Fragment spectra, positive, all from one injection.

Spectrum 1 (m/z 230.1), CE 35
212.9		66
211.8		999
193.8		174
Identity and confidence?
Ion formula probably C10H16NO5+. The call may need more than this one scan. Eluted at 1153 s.

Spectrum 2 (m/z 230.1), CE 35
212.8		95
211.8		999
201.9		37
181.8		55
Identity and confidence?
Ion formula probably C10H16NO5+. The call may need more than this one scan. Eluted at 1237 s.

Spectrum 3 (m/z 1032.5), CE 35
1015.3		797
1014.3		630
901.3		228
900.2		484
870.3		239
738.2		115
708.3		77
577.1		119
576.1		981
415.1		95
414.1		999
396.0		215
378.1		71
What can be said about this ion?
Ion formula probably C50H82NO21+. The call may need more than this one scan. Eluted at 1475 s.

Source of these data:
Species named by the depositors: Solanum lycopersicum
Acquired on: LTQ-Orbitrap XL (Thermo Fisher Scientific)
Run details: ecotype: Micro-Tom; tissue: fruit; dev stage: stage 1 fruit; cultivar: Micro-Tom; organism: Solanum lycopersicum
Study: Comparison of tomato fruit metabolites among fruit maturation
